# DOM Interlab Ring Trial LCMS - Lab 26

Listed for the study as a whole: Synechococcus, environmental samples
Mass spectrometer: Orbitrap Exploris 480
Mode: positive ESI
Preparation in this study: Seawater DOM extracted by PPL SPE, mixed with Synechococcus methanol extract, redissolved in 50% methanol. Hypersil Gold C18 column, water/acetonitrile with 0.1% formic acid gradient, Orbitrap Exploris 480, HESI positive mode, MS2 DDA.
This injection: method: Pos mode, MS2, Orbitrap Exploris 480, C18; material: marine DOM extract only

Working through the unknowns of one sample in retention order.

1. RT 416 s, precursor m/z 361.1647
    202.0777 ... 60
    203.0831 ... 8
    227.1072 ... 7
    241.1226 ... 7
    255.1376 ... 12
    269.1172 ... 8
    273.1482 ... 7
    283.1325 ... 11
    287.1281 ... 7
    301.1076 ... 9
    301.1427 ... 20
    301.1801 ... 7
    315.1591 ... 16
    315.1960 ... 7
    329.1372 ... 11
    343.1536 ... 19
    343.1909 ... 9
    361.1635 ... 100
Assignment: Ion C20H25O6+, likely [M+H]+ of C20H24O6; structure open.
Fragment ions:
  361.1635: precursor
  343.1536: C20H23O5+ (loss of H2O)
  315.1591: C19H23O4+ (loss of CH2O2)
  301.1427: C18H21O4+ (loss of C2H4O2)
  301.1076: C17H17O5+ (loss of C3H8O)
  287.1281: C17H19O4+ (loss of C3H6O2)
  283.1325: C18H19O3+ (loss of C2H6O3)
  273.1482: C17H21O3+ (loss of C3H4O3)
  269.1172: C17H17O3+ (loss of C3H8O3)
  255.1376: C17H19O2+ (loss of C3H6O4)
  241.1226: C16H17O2+ (loss of C4H8O4)
  227.1072: C15H15O2+ (loss of C5H10O4)

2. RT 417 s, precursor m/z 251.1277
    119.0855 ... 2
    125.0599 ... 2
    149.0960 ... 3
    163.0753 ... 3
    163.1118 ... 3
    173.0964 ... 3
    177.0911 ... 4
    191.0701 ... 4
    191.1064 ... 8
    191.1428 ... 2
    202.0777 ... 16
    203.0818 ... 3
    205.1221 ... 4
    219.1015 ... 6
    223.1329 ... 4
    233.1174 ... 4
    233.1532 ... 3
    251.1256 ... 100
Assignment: Mass differences fit H2O to 233.1174, CH4O to 219.1015, CH2O2 to 205.1221, C2H4O2 to 191.1064. Low-mass fragments fit 163.1118 C11H15O+, 149.0960 C10H13O+, 125.0599 C7H9O2+, 119.0855 C9H11+.

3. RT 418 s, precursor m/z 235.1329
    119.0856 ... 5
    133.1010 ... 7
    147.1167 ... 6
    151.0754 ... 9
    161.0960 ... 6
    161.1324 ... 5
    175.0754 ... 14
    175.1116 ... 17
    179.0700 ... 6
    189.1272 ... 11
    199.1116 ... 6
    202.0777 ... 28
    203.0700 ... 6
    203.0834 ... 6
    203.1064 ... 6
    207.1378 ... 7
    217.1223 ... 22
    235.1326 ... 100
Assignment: Ion C14H19O3+, likely [M+H]+ of C14H18O3; structure open.
Fragment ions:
  235.1326: precursor
  217.1223: C14H17O2+ (loss of H2O)
  207.1378: C13H19O2+ (loss of CO)
  203.1064: C13H15O2+ (loss of CH4O)
  199.1116: C14H15O+ (loss of 2 H2O)
  189.1272: C13H17O+ (loss of CH2O2)
  179.0700: C10H11O3+ (loss of C4H8)
  175.1116: C12H15O+ (loss of C2H4O2)
  175.0754: C11H11O2+ (loss of C3H8O)
  161.1324: C12H17+ (loss of C2H2O3)
  161.0960: C11H13O+ (loss of C3H6O2)
  151.0754: C9H11O2+ (loss of C5H8O)
  147.1167: C11H15+ (loss of C3H4O3)
  133.1010: C10H13+ (loss of C4H6O3)
  119.0856: C9H11+ (loss of C5H8O3)

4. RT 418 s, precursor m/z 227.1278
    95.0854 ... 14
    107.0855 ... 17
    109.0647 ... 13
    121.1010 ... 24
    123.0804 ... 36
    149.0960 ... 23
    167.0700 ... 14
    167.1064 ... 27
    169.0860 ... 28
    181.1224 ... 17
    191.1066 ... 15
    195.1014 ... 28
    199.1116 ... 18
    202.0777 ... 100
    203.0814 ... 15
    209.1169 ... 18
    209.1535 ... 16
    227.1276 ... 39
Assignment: Ion C12H19O4+, likely [M+H]+ of C12H18O4; structure open.
Fragment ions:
  227.1276: precursor
  209.1169: C12H17O3+ (loss of H2O)
  195.1014: C11H15O3+ (loss of CH4O)
  191.1066: C12H15O2+ (loss of 2 H2O)
  181.1224: C11H17O2+ (loss of CH2O2)
  169.0860: C9H13O3+ (loss of C3H6O)
  167.1064: C10H15O2+ (loss of C2H4O2)
  167.0700: C9H11O3+ (loss of C3H8O)
  149.0960: C10H13O+ (loss of C2H6O3)
  121.1010: C9H13+ (loss of C3H6O4)
  109.0647: C7H9O+ (loss of C5H10O3)
  107.0855: C8H11+ (loss of C4H8O4)
  95.0854: C7H11+ (loss of C5H8O4)

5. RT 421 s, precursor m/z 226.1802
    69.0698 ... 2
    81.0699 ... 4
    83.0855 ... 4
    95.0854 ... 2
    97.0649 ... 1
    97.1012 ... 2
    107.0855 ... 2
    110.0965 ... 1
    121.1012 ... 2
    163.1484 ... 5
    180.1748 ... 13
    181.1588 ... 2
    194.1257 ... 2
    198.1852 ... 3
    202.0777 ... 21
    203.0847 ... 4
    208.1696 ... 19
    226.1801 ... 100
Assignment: Ion formula C13H24NO2+; adduct and structure open.
Fragment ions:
  226.1801: precursor
  208.1696: C13H22NO+ (loss of H2O)
  198.1852: C12H24NO+ (loss of CO)
  181.1588: C12H21O+ (loss of CH3NO)
  180.1748: C12H22N+ (loss of CH2O2)
  163.1484: C12H19+ (loss of CH5NO2)
  121.1012: C9H13+ (loss of C4H11NO2)
  110.0965: C7H12N+ (loss of C6H12O2)
  107.0855: C8H11+ (loss of C5H13NO2)
  97.1012: C7H13+ (loss of C6H11NO2)
  97.0649: C6H9O+ (loss of C7H15NO)
  95.0854: C7H11+ (loss of C6H13NO2)
  83.0855: C6H11+ (loss of C7H13NO2)
  81.0699: C6H9+ (loss of C7H15NO2)
  69.0698: C5H9+ (loss of C8H15NO2)

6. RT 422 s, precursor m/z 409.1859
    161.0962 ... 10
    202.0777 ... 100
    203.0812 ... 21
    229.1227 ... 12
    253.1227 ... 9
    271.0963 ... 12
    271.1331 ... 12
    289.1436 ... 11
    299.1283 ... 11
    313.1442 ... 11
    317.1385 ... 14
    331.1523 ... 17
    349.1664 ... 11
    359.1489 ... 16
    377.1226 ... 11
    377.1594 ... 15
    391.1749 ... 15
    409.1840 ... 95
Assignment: Ion C21H29O8+, likely [M+H]+ of C21H28O8; structure open.
Fragment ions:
  409.1840: precursor
  391.1749: C21H27O7+ (loss of H2O)
  377.1594: C20H25O7+ (loss of CH4O)
  359.1489: C20H23O6+ (loss of CH6O2)
  317.1385: C18H21O5+ (loss of C3H8O3)
  313.1442: C19H21O4+ (loss of C2H8O4)
  299.1283: C18H19O4+ (loss of C3H10O4)
  289.1436: C17H21O4+ (loss of C4H8O4)
  271.1331: C17H19O3+ (loss of C4H10O5)
  229.1227: C15H17O2+ (loss of C6H12O6)
  161.0962: C11H13O+

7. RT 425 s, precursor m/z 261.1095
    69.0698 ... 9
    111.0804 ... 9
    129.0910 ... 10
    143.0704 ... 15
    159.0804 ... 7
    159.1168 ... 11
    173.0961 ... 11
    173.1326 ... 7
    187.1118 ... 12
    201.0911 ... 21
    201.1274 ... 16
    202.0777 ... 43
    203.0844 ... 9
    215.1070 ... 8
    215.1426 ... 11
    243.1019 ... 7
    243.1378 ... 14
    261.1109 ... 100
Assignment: Ion C13H18NaO4+, likely [M+Na]+ of C13H18O4; structure open. This ion alone may not settle the call.
Fragment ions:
  261.1109: precursor
  201.0911: C13H13O2+ (loss of H5NaO2)
  187.1118: C13H15O+ (loss of H3NaO3)
  173.0961: C12H13O+ (loss of CH5NaO3)
  159.1168: C12H15+ (loss of CH3NaO4)
  159.0804: C11H11O+ (loss of C2H7NaO3)
  143.0704: C7H11O3+ (loss of C6H7NaO)
  129.0910: C7H13O2+ (loss of C6H5NaO2)
  111.0804: C7H11O+ (loss of C6H7NaO3)
  69.0698: C5H9+ (loss of C8H9NaO4)

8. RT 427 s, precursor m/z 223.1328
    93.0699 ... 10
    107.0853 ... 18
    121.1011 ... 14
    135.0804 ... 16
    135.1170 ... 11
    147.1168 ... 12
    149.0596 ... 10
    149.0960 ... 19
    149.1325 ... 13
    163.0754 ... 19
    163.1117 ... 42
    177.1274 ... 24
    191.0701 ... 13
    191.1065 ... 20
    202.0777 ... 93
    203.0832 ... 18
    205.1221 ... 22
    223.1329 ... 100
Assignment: Ion C13H19O3+, likely [M+H]+ of C13H18O3; structure open.
Fragment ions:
  223.1329: precursor
  205.1221: C13H17O2+ (loss of H2O)
  191.1065: C12H15O2+ (loss of CH4O)
  177.1274: C12H17O+ (loss of CH2O2)
  163.1117: C11H15O+ (loss of C2H4O2)
  163.0754: C10H11O2+ (loss of C3H8O)
  149.1325: C11H17+ (loss of C2H2O3)
  149.0960: C10H13O+ (loss of C3H6O2)
  149.0596: C9H9O2+ (loss of C4H10O)
  147.1168: C11H15+ (loss of C2H4O3)
  135.1170: C10H15+ (loss of C3H4O3)
  135.0804: C9H11O+ (loss of C4H8O2)
  121.1011: C9H13+ (loss of C4H6O3)
  107.0853: C8H11+ (loss of C5H8O3)
  93.0699: C7H9+ (loss of C6H10O3)

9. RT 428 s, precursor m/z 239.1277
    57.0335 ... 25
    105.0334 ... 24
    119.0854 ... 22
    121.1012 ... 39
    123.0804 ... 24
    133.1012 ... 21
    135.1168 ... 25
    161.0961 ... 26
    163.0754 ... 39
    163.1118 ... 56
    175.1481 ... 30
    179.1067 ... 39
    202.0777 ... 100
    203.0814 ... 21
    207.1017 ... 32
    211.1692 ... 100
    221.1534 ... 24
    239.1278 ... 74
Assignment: Ion C13H19O4+, likely [M+H]+ of C13H18O4; structure open.
Fragment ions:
  239.1278: precursor
  207.1017: C12H15O3+ (loss of CH4O)
  179.1067: C11H15O2+ (loss of C2H4O2)
  163.1118: C11H15O+ (loss of C2H4O3)
  163.0754: C10H11O2+ (loss of C3H8O2)
  161.0961: C11H13O+ (loss of C2H6O3)
  135.1168: C10H15+ (loss of C3H4O4)
  133.1012: C10H13+ (loss of C3H6O4)
  121.1012: C9H13+ (loss of C4H6O4)
  119.0854: C9H11+ (loss of C4H8O4)
  105.0334: C7H5O+ (loss of C6H14O3)
  57.0335: C3H5O+ (loss of C10H14O3)

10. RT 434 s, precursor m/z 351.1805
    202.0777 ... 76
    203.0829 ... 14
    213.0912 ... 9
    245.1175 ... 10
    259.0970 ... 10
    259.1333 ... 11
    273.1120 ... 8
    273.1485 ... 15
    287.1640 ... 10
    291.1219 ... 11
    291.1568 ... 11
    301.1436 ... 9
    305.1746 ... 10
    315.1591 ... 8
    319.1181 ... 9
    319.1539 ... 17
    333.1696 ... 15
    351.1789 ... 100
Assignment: Ion formula C19H27O6+; adduct and structure open. A better scan would help confirm this.
Fragment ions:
  351.1789: precursor
  333.1696: C19H25O5+ (loss of H2O)
  319.1539: C18H23O5+ (loss of CH4O)
  315.1591: C19H23O4+ (loss of 2 H2O)
  305.1746: C18H25O4+ (loss of CH2O2)
  301.1436: C18H21O4+ (loss of CH6O2)
  291.1219: C16H19O5+ (loss of C3H8O)
  287.1640: C18H23O3+ (loss of CH2O2 + H2O)
  273.1485: C17H21O3+ (loss of C2H6O3)
  273.1120: C16H17O4+ (loss of C3H10O2)
  259.1333: C16H19O3+ (loss of C3H8O3)
  245.1175: C15H17O3+ (loss of C4H10O3)

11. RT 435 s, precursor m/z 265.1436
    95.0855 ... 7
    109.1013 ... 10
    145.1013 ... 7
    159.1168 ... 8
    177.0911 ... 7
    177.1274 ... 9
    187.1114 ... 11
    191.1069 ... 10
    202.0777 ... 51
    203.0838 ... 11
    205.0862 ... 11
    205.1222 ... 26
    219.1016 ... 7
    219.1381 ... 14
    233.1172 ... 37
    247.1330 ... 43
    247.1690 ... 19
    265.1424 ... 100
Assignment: Ion formula C15H21O4+; adduct and structure open.
Fragment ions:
  265.1424: precursor
  247.1330: C15H19O3+ (loss of H2O)
  233.1172: C14H17O3+ (loss of CH4O)
  219.1381: C14H19O2+ (loss of CH2O2)
  219.1016: C13H15O3+ (loss of C2H6O)
  205.1222: C13H17O2+ (loss of C2H4O2)
  205.0862: C12H13O3+ (loss of C3H8O)
  191.1069: C12H15O2+ (loss of C3H6O2)
  187.1114: C13H15O+ (loss of C2H6O3)
  177.1274: C12H17O+ (loss of C3H4O3)
  177.0911: C11H13O2+ (loss of C4H8O2)
  159.1168: C12H15+ (loss of C3H6O4)
  145.1013: C11H13+ (loss of C4H8O4)
  109.1013: C8H13+ (loss of C7H8O4)
  95.0855: C7H11+ (loss of C8H10O4)

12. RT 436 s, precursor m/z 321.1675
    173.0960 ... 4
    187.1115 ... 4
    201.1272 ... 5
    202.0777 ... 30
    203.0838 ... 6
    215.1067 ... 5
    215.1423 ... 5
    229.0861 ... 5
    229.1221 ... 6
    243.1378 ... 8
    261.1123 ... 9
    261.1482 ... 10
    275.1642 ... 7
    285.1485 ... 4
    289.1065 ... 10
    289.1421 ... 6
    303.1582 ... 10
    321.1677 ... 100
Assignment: Mass differences fit CH4O to 289.1421.

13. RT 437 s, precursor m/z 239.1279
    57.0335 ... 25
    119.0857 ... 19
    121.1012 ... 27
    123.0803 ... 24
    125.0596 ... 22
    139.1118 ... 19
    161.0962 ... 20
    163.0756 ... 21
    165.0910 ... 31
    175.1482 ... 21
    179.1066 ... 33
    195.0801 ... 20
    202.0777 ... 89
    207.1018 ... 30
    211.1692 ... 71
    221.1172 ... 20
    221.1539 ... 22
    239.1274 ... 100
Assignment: Ion C13H19O4+, likely [M+H]+ of C13H18O4; structure open.
Fragment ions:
  239.1274: precursor
  221.1172: C13H17O3+ (loss of H2O)
  207.1018: C12H15O3+ (loss of CH4O)
  179.1066: C11H15O2+ (loss of C2H4O2)
  165.0910: C10H13O2+ (loss of C3H6O2)
  163.0756: C10H11O2+ (loss of C3H8O2)
  161.0962: C11H13O+ (loss of C2H6O3)
  139.1118: C9H15O+ (loss of C4H4O3)
  125.0596: C7H9O2+ (loss of C6H10O2)
  121.1012: C9H13+ (loss of C4H6O4)
  119.0857: C9H11+ (loss of C4H8O4)
  57.0335: C3H5O+ (loss of C10H14O3)

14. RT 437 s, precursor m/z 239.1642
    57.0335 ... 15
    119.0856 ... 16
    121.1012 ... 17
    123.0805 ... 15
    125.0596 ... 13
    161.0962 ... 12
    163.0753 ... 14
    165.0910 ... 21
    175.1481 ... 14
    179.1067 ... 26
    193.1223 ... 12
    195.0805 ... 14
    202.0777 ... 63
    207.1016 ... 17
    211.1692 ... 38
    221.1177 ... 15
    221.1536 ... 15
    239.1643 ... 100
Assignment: Ion C14H23O3+, likely [M+H]+ of C14H22O3; structure open.
Fragment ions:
  239.1643: precursor
  221.1536: C14H21O2+ (loss of H2O)
  211.1692: C13H23O2+ (loss of CO)
  193.1223: C12H17O2+ (loss of C2H6O)
  179.1067: C11H15O2+ (loss of C3H8O)
  175.1481: C13H19+ (loss of CH2O2 + H2O)
  165.0910: C10H13O2+ (loss of C4H10O)
  161.0962: C11H13O+ (loss of C3H10O2)
  125.0596: C7H9O2+ (loss of C7H14O)
  121.1012: C9H13+ (loss of C5H10O3)
  119.0856: C9H11+ (loss of C5H12O3)
  57.0335: C3H5O+ (loss of C11H18O2)

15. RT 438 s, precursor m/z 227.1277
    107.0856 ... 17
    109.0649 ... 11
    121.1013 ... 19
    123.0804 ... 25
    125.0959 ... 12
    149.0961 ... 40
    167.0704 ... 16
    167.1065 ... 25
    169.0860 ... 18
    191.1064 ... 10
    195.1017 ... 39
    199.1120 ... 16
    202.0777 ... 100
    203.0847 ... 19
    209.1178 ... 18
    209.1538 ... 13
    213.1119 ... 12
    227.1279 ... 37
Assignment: Ion C12H19O4+, likely [M+H]+ of C12H18O4; structure open.
Fragment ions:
  227.1279: precursor
  213.1119: C11H17O4+ (loss of CH2)
  209.1178: C12H17O3+ (loss of H2O)
  195.1017: C11H15O3+ (loss of CH4O)
  191.1064: C12H15O2+ (loss of 2 H2O)
  169.0860: C9H13O3+ (loss of C3H6O)
  167.1065: C10H15O2+ (loss of C2H4O2)
  167.0704: C9H11O3+ (loss of C3H8O)
  149.0961: C10H13O+ (loss of C2H6O3)
  125.0959: C8H13O+ (loss of C4H6O3)
  121.1013: C9H13+ (loss of C3H6O4)
  109.0649: C7H9O+ (loss of C5H10O3)
  107.0856: C8H11+ (loss of C4H8O4)

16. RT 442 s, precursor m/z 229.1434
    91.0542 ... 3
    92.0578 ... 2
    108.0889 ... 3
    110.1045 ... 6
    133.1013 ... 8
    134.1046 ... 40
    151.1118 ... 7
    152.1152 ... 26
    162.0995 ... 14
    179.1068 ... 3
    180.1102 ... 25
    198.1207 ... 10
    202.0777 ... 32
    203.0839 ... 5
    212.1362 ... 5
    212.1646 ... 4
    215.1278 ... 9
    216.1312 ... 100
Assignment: Ion C12H21O4+, likely [M+H]+ of C12H20O4; structure open. Much of the strong signal is not assigned to this ion.

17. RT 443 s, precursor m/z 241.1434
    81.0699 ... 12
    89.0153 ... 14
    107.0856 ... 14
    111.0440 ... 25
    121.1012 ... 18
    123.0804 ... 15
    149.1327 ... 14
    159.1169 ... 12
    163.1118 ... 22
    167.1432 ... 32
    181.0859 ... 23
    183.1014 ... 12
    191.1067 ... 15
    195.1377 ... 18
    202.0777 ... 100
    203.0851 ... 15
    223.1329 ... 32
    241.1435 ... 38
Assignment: Ion C13H21O4+, likely [M+H]+ of C13H20O4; structure open.
Fragment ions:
  241.1435: precursor
  223.1329: C13H19O3+ (loss of H2O)
  195.1377: C12H19O2+ (loss of CH2O2)
  191.1067: C12H15O2+ (loss of CH6O2)
  183.1014: C10H15O3+ (loss of C3H6O)
  181.0859: C10H13O3+ (loss of C3H8O)
  167.1432: C11H19O+ (loss of C2H2O3)
  163.1118: C11H15O+ (loss of C2H6O3)
  159.1169: C12H15+ (loss of CH6O4)
  149.1327: C11H17+ (loss of C2H4O4)
  121.1012: C9H13+ (loss of C4H8O4)
  111.0440: C6H7O2+ (loss of C7H14O2)
  107.0856: C8H11+ (loss of C5H10O4)
  81.0699: C6H9+ (loss of C7H12O4)

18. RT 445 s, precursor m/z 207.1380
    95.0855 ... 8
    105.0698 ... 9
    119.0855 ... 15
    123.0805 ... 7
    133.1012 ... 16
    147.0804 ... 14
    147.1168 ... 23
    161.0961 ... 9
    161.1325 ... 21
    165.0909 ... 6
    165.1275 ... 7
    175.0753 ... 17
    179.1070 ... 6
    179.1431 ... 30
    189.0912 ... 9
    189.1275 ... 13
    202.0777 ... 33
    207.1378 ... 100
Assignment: Ion formula C13H19O2+; adduct and structure open.
Fragment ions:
  207.1378: precursor
  189.1275: C13H17O+ (loss of H2O)
  179.1431: C12H19O+ (loss of CO)
  179.1070: C11H15O2+ (loss of C2H4)
  165.1275: C11H17O+ (loss of C2H2O)
  165.0909: C10H13O2+ (loss of C3H6)
  161.1325: C12H17+ (loss of CH2O2)
  161.0961: C11H13O+ (loss of C2H6O)
  147.1168: C11H15+ (loss of C2H4O2)
  147.0804: C10H11O+ (loss of C3H8O)
  133.1012: C10H13+ (loss of C3H6O2)
  119.0855: C9H11+ (loss of C4H8O2)
  105.0698: C8H9+ (loss of C5H10O2)
  95.0855: C7H11+ (loss of C6H8O2)

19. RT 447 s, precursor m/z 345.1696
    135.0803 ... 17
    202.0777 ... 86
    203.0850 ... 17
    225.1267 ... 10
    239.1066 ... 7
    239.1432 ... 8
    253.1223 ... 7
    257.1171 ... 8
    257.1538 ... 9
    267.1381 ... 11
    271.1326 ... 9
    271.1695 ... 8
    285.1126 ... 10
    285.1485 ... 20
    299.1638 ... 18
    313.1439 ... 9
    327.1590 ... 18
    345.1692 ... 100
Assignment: Ion formula C20H25O5+; adduct and structure open.
Fragment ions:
  345.1692: precursor
  327.1590: C20H23O4+ (loss of H2O)
  313.1439: C19H21O4+ (loss of CH4O)
  299.1638: C19H23O3+ (loss of CH2O2)
  285.1485: C18H21O3+ (loss of C2H4O2)
  285.1126: C17H17O4+ (loss of C3H8O)
  271.1695: C18H23O2+ (loss of C2H2O3)
  271.1326: C17H19O3+ (loss of C3H6O2)
  267.1381: C18H19O2+ (loss of C2H6O3)
  257.1538: C17H21O2+ (loss of C3H4O3)
  257.1171: C16H17O3+ (loss of C4H8O2)
  253.1223: C17H17O2+ (loss of C3H8O3)
  239.1432: C17H19O+ (loss of C3H6O4)
  239.1066: C16H15O2+ (loss of C4H10O3)
  225.1267: C16H17O+ (loss of C4H8O4)
  135.0803: C9H11O+

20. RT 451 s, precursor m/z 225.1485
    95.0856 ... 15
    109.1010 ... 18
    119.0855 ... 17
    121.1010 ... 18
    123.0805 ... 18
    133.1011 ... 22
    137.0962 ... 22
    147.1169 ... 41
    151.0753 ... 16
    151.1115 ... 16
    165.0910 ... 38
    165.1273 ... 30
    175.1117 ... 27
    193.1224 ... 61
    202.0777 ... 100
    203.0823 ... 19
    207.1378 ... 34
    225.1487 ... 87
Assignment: Ion C13H21O3+, likely [M+H]+ of C13H20O3; structure open.
Fragment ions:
  225.1487: precursor
  207.1378: C13H19O2+ (loss of H2O)
  193.1224: C12H17O2+ (loss of CH4O)
  175.1117: C12H15O+ (loss of CH6O2)
  165.1273: C11H17O+ (loss of C2H4O2)
  165.0910: C10H13O2+ (loss of C3H8O)
  151.1115: C10H15O+ (loss of C3H6O2)
  151.0753: C9H11O2+ (loss of C4H10O)
  147.1169: C11H15+ (loss of C2H6O3)
  137.0962: C9H13O+ (loss of C4H8O2)
  133.1011: C10H13+ (loss of C3H8O3)
  121.1010: C9H13+ (loss of C4H8O3)
  119.0855: C9H11+ (loss of C4H10O3)
  109.1010: C8H13+ (loss of C5H8O3)
  95.0856: C7H11+ (loss of C6H10O3)

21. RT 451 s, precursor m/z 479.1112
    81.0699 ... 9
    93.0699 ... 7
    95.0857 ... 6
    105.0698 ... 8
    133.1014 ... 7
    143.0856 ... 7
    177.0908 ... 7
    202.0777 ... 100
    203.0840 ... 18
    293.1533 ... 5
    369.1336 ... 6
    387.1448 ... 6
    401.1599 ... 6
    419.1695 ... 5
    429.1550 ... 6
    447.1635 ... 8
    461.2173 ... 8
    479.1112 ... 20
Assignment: Low-mass fragments fit 143.0856 C11H11+, 133.1014 C10H13+, 105.0698 C8H9+, 95.0857 C7H11+, 93.0699 C7H9+, 81.0699 C6H9+.

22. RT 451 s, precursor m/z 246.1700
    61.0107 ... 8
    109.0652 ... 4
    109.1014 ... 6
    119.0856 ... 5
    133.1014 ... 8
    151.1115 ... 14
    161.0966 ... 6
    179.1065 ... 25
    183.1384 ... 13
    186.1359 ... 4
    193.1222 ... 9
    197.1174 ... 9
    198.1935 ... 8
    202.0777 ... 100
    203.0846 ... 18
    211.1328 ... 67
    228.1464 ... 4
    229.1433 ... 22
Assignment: Ion C12H24NO4+, likely [M+NH4]+ of C12H20O4; structure open.
Fragment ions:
  229.1433: C12H21O4+ (loss of NH3)
  211.1328: C12H19O3+ (loss of H2O + NH3)
  197.1174: C11H17O3+ (loss of CH7NO)
  193.1222: C12H17O2+ (loss of 2 H2O + NH3)
  183.1384: C11H19O2+ (loss of CH5NO2)
  179.1065: C11H15O2+ (loss of CH9NO2)
  161.0966: C11H13O+ (loss of CH11NO3)
  151.1115: C10H15O+ (loss of C2H9NO3)
  133.1014: C10H13+ (loss of C2H11NO4)
  119.0856: C9H11+ (loss of C3H13NO4)
  109.1014: C8H13+ (loss of C4H11NO4)

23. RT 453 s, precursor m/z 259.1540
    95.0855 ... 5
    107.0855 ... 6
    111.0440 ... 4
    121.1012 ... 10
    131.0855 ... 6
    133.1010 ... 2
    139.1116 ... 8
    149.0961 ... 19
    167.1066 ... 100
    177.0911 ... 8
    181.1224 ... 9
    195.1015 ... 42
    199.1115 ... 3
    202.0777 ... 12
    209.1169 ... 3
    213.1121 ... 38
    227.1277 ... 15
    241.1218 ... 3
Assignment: [M+H]+ of C13H22O5; a weak lead is dimethyl 4-oxoundecanedioate, COC(=O)CCCCCCC(=O)CCC(=O)OC or something close to it.
Fragment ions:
  227.1277: C12H19O4+ (loss of CH4O)
  213.1121: C11H17O4+ (loss of C2H6O)
  195.1015: C11H15O3+ (loss of C2H8O2)
  181.1224: C11H17O2+ (loss of C2H6O3)
  177.0911: C11H13O2+ (loss of C2H10O3)
  167.1066: C10H15O2+ (loss of C3H8O3)
  149.0961: C10H13O+ (loss of C3H10O4)
  139.1116: C9H15O+ (loss of C4H8O4)
  131.0855: C10H11+ (loss of C3H12O5)
  121.1012: C9H13+ (loss of C4H10O5)
  107.0855: C8H11+ (loss of C5H12O5)
  95.0855: C7H11+ (loss of C6H12O5)
Candidates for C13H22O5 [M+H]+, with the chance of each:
  14% dimethyl 4-oxoundecanedioate, COC(=O)CCCCCCC(=O)CCC(=O)OC
  86% not listed

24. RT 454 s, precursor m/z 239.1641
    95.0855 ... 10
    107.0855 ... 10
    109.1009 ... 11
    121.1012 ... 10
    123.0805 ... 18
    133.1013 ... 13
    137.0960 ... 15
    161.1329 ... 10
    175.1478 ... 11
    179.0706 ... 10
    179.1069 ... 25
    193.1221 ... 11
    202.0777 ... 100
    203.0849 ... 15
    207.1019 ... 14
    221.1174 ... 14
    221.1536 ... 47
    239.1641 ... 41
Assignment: Ion C14H23O3+, likely [M+H]+ of C14H22O3; structure open.
Fragment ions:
  239.1641: precursor
  221.1536: C14H21O2+ (loss of H2O)
  193.1221: C12H17O2+ (loss of C2H6O)
  179.1069: C11H15O2+ (loss of C3H8O)
  175.1478: C13H19+ (loss of CH2O2 + H2O)
  161.1329: C12H17+ (loss of C2H6O3)
  137.0960: C9H13O+ (loss of C5H10O2)
  133.1013: C10H13+ (loss of C4H10O3)
  121.1012: C9H13+ (loss of C5H10O3)
  109.1009: C8H13+ (loss of C6H10O3)
  107.0855: C8H11+ (loss of C6H12O3)
  95.0855: C7H11+ (loss of C7H12O3)

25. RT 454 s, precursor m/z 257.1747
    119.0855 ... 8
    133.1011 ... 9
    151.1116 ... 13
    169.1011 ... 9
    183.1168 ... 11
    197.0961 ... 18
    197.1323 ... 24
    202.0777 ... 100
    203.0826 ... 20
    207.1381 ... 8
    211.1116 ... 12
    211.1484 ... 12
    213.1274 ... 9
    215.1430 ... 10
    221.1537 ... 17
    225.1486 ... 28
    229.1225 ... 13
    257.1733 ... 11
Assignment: Ion formula C14H25O4+; adduct and structure open. A better scan would help confirm this.
